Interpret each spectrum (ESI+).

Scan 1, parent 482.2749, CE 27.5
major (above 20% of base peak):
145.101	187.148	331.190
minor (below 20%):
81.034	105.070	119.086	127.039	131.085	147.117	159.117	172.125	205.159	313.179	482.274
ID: Tentative formulas, best first: C25H40NO8+ (score 0.87, explains 96%). If C25H40NO8+: fragments: 331.190 C20H27O4+, 205.159 C14H21O+, 187.148 C14H19+, 159.117 C12H15+, 147.117 C11H15+, 145.101 C11H13+, 131.085 C10H11+, 127.039 C6H7O3+, 119.086 C9H11+, 105.070 C8H9+, 81.034 C5H5O+.

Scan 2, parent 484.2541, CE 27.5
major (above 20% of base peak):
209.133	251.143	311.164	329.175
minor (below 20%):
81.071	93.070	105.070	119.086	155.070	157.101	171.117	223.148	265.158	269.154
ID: Best ion formula, uncertain: C24H38NO9+. Confidence 0.60.
Peak formulas, by exact mass: 81.071 C6H9+; 93.070 C7H9+; 105.070 C8H9+; 119.086 C9H11+; 155.070 C8H11O3+; 157.101 C12H13+; 171.117 C13H15+; 209.133 C16H17+; 223.148 C17H19+; 251.143 C18H19O+; 265.158 C19H21O+

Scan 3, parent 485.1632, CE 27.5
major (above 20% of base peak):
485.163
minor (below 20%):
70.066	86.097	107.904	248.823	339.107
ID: Precursor loses C6H10O4 to 339.107. Small ions: 86.097 C5H12N+, 70.066 C4H8N+. Possible markers: 86.097 (leucine or isoleucine immonium), 70.066 (proline immonium).

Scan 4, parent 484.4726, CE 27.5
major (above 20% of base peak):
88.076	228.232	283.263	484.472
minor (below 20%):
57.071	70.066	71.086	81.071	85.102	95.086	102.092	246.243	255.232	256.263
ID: Best ion formula, uncertain: C30H62NO3+. Confidence 0.75.
Peak formulas, by exact mass: 57.071 C4H9+; 70.066 C4H8N+; 71.086 C5H11+; 81.071 C6H9+; 85.102 C6H13+; 88.076 C4H10NO+; 95.086 C7H11+; 102.092 C5H12NO+; 228.232 C14H30NO+; 246.243 C14H32NO2+; 255.232 C16H31O2+; 256.263 C16H34NO+; 283.263 C18H35O2+; 484.472 C30H62NO3+ (precursor)

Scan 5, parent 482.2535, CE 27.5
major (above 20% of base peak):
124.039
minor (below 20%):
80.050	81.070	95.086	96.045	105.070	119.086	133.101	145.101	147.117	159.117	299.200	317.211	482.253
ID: Tentative formulas, best first: C28H36NO6+ (score 0.85, explains 100%). The first would be C28H35NO6 as [M+H]+. If C28H36NO6+: fragments: 317.211 C20H29O3+, 299.200 C20H27O2+, 133.101 C10H13+, 124.039 C6H6NO2+, 119.086 C9H11+, 95.086 C7H11+, 80.050 C5H6N+.

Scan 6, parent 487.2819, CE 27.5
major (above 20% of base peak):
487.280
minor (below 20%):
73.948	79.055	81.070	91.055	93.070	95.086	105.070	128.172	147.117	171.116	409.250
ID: Best ion formula, uncertain: C30H40NaO4+. Confidence 0.68.
Peak formulas, by exact mass: 79.055 C6H7+; 81.070 C6H9+; 91.055 C7H7+; 93.070 C7H9+; 95.086 C7H11+; 105.070 C8H9+; 147.117 C11H15+; 171.116 C13H15+; 409.250 C28H34NaO+ loss of C2H6O3; 487.280 C30H40NaO4+ (precursor)
Candidates for C30H40O4 [M+Na]+, with the chance of each: Schisanlactone a, CC1=CCC(C(C)C2CCC3(C)C4=C(C=C5C=CC(=O)OC(C)(C)C5CC4)CCC23C)OC1=O: 0.20; something else: 0.80

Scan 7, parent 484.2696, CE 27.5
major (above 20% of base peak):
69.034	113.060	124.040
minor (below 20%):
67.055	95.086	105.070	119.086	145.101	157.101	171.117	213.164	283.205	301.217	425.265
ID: C28H38NO6+; most likely C28H37NO6 as [M+H]+. No structure assigned. Confidence 0.74.
Peak formulas, by exact mass: 67.055 C5H7+; 69.034 C4H5O+; 95.086 C7H11+; 105.070 C8H9+; 113.060 C6H9O2+; 119.086 C9H11+; 124.040 C6H6NO2+; 145.101 C11H13+; 157.101 C12H13+; 171.117 C13H15+; 213.164 C16H21+; 283.205 C20H27O+; 301.217 C20H29O2+ loss of C8H9NO4

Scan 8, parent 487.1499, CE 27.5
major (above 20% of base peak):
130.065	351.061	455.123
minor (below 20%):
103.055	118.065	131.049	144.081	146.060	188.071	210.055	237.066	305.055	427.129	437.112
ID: Tentative formulas, best first: C27H23N2O7+ (score 0.47, explains 100%). Precursor loses CH4O to 455.123. Small ions: 144.081 C10H10N+, 130.065 C9H8N+, 118.065 C8H8N+, 103.055 C8H7+. Possible markers: 130.065 (indole methylene).

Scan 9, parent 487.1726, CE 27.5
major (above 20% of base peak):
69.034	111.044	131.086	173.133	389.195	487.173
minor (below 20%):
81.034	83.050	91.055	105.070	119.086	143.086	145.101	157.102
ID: Best ion formula, uncertain: C24H32KO8+. Confidence 0.60.
Peak formulas, by exact mass: 69.034 C4H5O+; 81.034 C5H5O+; 83.050 C5H7O+; 91.055 C7H7+; 105.070 C8H9+; 111.044 C6H7O2+; 119.086 C9H11+; 131.086 C10H11+; 143.086 C11H11+; 145.101 C11H13+; 157.102 C12H13+; 173.133 C13H17+; 389.195 C22H29O6+ loss of C2H3KO2; 487.173 C24H32KO8+ (precursor)

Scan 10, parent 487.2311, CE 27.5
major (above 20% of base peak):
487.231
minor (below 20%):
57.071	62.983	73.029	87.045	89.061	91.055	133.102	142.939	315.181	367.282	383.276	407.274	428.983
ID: Precursor loses SO3 to 407.274. Small ions: 133.102 C10H13+, 91.055 C7H7+, 87.045 C4H7O2+.

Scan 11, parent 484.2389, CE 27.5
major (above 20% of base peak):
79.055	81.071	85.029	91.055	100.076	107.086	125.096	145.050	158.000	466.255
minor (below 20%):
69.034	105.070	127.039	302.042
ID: Best ion formula, uncertain: C20H38NO12+. Confidence 0.61.
Peak formulas, by exact mass: 69.034 C4H5O+; 79.055 C6H7+; 81.071 C6H9+; 85.029 C4H5O2+; 91.055 C7H7+; 105.070 C8H9+; 107.086 C8H11+; 125.096 C8H13O+; 127.039 C6H7O3+; 145.050 C6H9O4+

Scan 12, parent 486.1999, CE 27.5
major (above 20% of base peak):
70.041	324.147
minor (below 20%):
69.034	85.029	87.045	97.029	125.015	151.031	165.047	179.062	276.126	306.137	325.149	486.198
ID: [M+H]+ of C22H32ClN3O7; a weak lead is CC(C)(COC1OC(CO)C(O)C(O)C1O)C(O)(CCc1ccc(Cl)cc1)Cn1cncn1 or something close to it. Likely class: Fatty Acyls. Confidence 0.64.
Peak formulas, by exact mass: 69.034 C4H5O+; 85.029 C4H5O2+; 125.015 C7H6Cl+; 151.031 C9H8Cl+; 179.062 C11H12Cl+; 306.137 C16H21ClN3O+ loss of C6H12O6; 324.147 C16H23ClN3O2+ loss of C6H10O5; 486.198 C22H33ClN3O7+ (precursor)
Candidates for C22H32ClN3O7 [M+H]+, with the chance of each: CC(C)(COC1OC(CO)C(O)C(O)C1O)C(O)(CCc1ccc(Cl)cc1)Cn1cncn1: 0.64; CC(C)(CO)C(CCc1ccc(Cl)cc1)(Cn1cncn1)OC1OC(CO)C(O)C(O)C1O (in silico): 0.04; something else: 0.32

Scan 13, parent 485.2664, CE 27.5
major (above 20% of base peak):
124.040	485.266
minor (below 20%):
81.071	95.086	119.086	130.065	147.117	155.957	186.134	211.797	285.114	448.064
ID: Small ions: 147.117 C11H15+, 130.065 C9H8N+, 124.040 C6H6NO2+, 119.086 C9H11+.

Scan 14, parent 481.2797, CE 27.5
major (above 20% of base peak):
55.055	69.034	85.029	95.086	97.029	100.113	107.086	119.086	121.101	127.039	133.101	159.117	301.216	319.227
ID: Precursor loses C6H10O5 to 319.227, C6H12O6 to 301.216. Small ions: 159.117 C12H15+, 133.101 C10H13+, 127.039 C6H7O3+, 121.101 C9H13+, 119.086 C9H11+, 107.086 C8H11+, 100.113 C6H14N+, 97.029 C5H5O2+, 95.086 C7H11+, 85.029 C4H5O2+.

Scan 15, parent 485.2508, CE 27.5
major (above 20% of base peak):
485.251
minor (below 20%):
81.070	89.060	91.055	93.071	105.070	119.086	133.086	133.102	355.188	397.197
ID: Best ion formula, uncertain: C26H38NaO7+. Confidence 0.78.
Peak formulas, by exact mass: 81.070 C6H9+; 91.055 C7H7+; 93.071 C7H9+; 105.070 C8H9+; 119.086 C9H11+; 133.102 C10H13+; 355.188 C20H28NaO4+ loss of C6H10O3; 485.251 C26H38NaO7+ (precursor)
Candidates for C26H38O7 [M+Na]+, with the chance of each: CCC(=O)OCC1(C)C(OC(=O)CC)CCC2(C)C3CC(C4=CCOC4=O)OC3(C)CCC12: 0.14; something else: 0.86

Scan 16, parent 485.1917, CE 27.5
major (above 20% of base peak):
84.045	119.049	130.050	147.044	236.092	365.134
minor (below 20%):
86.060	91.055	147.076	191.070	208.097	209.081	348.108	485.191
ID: Best ion formula, uncertain: C25H29N2O8+. Confidence 0.86.
Peak formulas, by exact mass: 84.045 C4H6NO+; 86.060 C4H8NO+; 91.055 C7H7+; 119.049 C8H7O+; 130.050 C5H8NO3+; 147.044 C9H7O2+; 147.076 C5H11N2O3+; 191.070 C11H11O3+; 208.097 C11H14NO3+; 209.081 C11H13O4+; 236.092 C12H14NO4+; 348.108 C17H18NO7+ loss of C8H11NO; 365.134 C17H21N2O7+ loss of C8H8O; 485.191 C25H29N2O8+ (precursor)

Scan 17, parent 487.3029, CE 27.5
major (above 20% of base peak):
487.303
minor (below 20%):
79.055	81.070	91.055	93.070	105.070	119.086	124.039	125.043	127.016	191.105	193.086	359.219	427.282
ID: Best ion formula, uncertain: C27H44NaO6+. Confidence 0.71.
Peak formulas, by exact mass: 79.055 C6H7+; 81.070 C6H9+; 91.055 C7H7+; 93.070 C7H9+; 105.070 C8H9+; 119.086 C9H11+; 127.016 C7H4NaO+; 191.105 C10H16NaO2+; 193.086 C11H13O3+; 359.219 C20H32NaO4+ loss of C7H12O2; 427.282 C25H40NaO4+ loss of C2H4O2; 487.303 C27H44NaO6+ (precursor)

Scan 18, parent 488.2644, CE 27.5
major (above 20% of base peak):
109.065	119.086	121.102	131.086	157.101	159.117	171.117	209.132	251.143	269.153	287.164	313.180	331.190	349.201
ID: Best ion formula, uncertain: C27H38NO7+. Confidence 0.70.
Peak formulas, by exact mass: 109.065 C7H9O+; 119.086 C9H11+; 121.102 C9H13+; 131.086 C10H11+; 157.101 C12H13+; 159.117 C12H15+; 171.117 C13H15+; 209.132 C16H17+; 251.143 C18H19O+; 287.164 C18H23O3+; 313.180 C20H25O3+ loss of C7H13NO4; 331.190 C20H27O4+ loss of C7H11NO3; 349.201 C20H29O5+ loss of C7H9NO2

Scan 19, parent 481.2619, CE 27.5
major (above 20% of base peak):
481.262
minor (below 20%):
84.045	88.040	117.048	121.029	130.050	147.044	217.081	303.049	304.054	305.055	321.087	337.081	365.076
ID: Small ions: 130.050 C5H8NO3+, 88.040 C3H6NO2+, 84.045 C4H6NO+. Possible markers: 84.045 (glutamate or glutamine fragment).

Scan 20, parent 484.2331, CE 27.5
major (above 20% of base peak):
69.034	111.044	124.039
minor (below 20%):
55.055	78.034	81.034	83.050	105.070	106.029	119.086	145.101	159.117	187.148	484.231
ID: C27H34NO7+; most likely C27H33NO7 as [M+H]+. No structure assigned. Confidence 0.84.
Peak formulas, by exact mass: 55.055 C4H7+; 69.034 C4H5O+; 78.034 C5H4N+; 81.034 C5H5O+; 83.050 C5H7O+; 105.070 C8H9+; 106.029 C6H4NO+; 111.044 C6H7O2+; 119.086 C9H11+; 124.039 C6H6NO2+; 145.101 C11H13+; 159.117 C12H15+; 187.148 C14H19+; 484.231 C27H34NO7+ (precursor)

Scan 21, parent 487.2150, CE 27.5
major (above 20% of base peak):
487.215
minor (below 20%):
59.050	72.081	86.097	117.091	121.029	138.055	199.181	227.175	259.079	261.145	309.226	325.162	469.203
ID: Precursor loses C6H10O5 to 325.162. Small ions: 117.091 C6H13O2+, 86.097 C5H12N+, 72.081 C4H10N+. Possible markers: 86.097 (leucine or isoleucine immonium).

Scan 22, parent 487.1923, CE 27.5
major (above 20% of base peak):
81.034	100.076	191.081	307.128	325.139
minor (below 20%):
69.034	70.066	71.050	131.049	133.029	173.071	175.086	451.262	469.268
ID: C21H31N2O11+; most likely C21H30N2O11 as [M+H]+. No structure assigned. Confidence 0.73.
Peak formulas, by exact mass: 69.034 C4H5O+; 70.066 C4H8N+; 71.050 C4H7O+; 81.034 C5H5O+; 100.076 C5H10NO+; 131.049 C9H7O+; 133.029 C8H5O2+; 173.071 C10H9N2O+; 191.081 C10H11N2O2+; 307.128 C15H19N2O5+ loss of C6H12O6; 325.139 C15H21N2O6+ loss of C6H10O5

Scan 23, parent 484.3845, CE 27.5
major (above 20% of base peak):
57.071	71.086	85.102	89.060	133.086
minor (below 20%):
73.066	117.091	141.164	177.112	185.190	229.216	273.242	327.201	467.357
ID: [M+NH4]+ of C24H50O8; a weak lead is CCCCCCCCCCOCCOCCOCCOCCOCCOCCOCCO or something close to it. Confidence 0.68.
Peak formulas, by exact mass: 57.071 C4H9+; 71.086 C5H11+; 73.066 C4H9O+; 85.102 C6H13+; 89.060 C4H9O2+; 117.091 C6H13O2+; 133.086 C6H13O3+; 141.164 C10H21+; 177.112 C8H17O4+; 185.190 C12H25O+; 229.216 C14H29O2+; 327.201 C14H31O8+ loss of C10H23N; 467.357 C24H51O8+ loss of NH3
Candidates for C24H50O8 [M+NH4]+, with the chance of each: CCCCCCCCCCOCCOCCOCCOCCOCCOCCOCCO: 0.68; something else: 0.32

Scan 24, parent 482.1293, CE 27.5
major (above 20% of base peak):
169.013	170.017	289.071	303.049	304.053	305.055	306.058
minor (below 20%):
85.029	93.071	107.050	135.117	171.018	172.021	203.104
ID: Small ions: 135.117 C10H15+, 107.050 C7H7O+.

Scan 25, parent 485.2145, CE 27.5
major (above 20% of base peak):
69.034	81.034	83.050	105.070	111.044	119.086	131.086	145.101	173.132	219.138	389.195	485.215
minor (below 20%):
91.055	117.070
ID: Best ion formula, uncertain: C25H34NaO8+. Confidence 0.83.
Peak formulas, by exact mass: 69.034 C4H5O+; 81.034 C5H5O+; 83.050 C5H7O+; 91.055 C7H7+; 105.070 C8H9+; 111.044 C6H7O2+; 117.070 C9H9+; 119.086 C9H11+; 131.086 C10H11+; 145.101 C11H13+; 173.132 C13H17+; 219.138 C14H19O2+; 389.195 C22H29O6+ loss of C3H5NaO2; 485.215 C25H34NaO8+ (precursor)

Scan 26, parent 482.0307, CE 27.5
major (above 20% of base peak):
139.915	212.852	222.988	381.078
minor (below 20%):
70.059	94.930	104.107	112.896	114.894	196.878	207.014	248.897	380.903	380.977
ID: Reads as inorganic or metal-containing ion. Confidence 0.65.

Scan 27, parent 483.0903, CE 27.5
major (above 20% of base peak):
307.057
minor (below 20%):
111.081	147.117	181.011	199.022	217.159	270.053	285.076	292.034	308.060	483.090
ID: [M+Na]+ of C22H20O11; a weak lead is Oroxyloside, COc1c(OC2OC(C(=O)O)C(O)C(O)C2O)cc2oc(-c3ccccc3)cc(=O)c2c1O or something close to it. Likely class: Flavonoids. Confidence 0.55.
Peak formulas, by exact mass: 199.022 C6H8NaO6+; 292.034 C15H9NaO5+•; 307.057 C16H12NaO5+ loss of C6H8O6; 483.090 C22H20NaO11+ (precursor)
Candidates for C22H20O11 [M+Na]+, with the chance of each: Oroxyloside, COc1c(OC2OC(C(=O)O)C(O)C(O)C2O)cc2oc(-c3ccccc3)cc(=O)c2c1O: 0.55; Wogonoside, COc1c(OC2OC(C(=O)O)C(O)C(O)C2O)cc(O)c2c(=O)cc(-c3ccccc3)oc12: 0.30; COc1c(O)c(OC2OC(C(=O)O)C(O)C(O)C2O)cc2oc(-c3ccccc3)cc(=O)c12: 0.04; something else: 0.11

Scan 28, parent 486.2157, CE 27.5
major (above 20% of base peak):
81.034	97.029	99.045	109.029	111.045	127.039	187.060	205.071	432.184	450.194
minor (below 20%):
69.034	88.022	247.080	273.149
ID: Best ion formula, uncertain: C23H36NO8S+. Confidence 0.84.
Peak formulas, by exact mass: 69.034 C4H5O+; 81.034 C5H5O+; 88.022 C3H6NS+; 97.029 C5H5O2+; 99.045 C5H7O2+; 109.029 C6H5O2+; 111.045 C6H7O2+; 127.039 C6H7O3+; 187.060 C8H11O5+; 205.071 C8H13O6+; 273.149 C17H21O3+; 432.184 C23H30NO5S+ loss of 3 H2O; 450.194 C23H32NO6S+ loss of 2 H2O

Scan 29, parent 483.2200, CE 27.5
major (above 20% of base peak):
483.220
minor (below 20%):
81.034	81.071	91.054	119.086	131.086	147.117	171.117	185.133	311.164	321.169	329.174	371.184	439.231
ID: Tentative formulas, best first: C22H36NaO10+ (score 0.42, explains 92%). Precursor loses CO2 to 439.231. Small ions: 171.117 C13H15+, 147.117 C11H15+, 131.086 C10H11+, 119.086 C9H11+, 91.054 C7H7+, 81.071 C6H9+, 81.034 C5H5O+. Possible markers: 91.054 (benzyl or tropylium).

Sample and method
Study organism: Scutellaria barbata
Acquired on: Q Exactive
Project: Reference metabolome of Scutellaria barbata, several tissues, redundant spectra removed
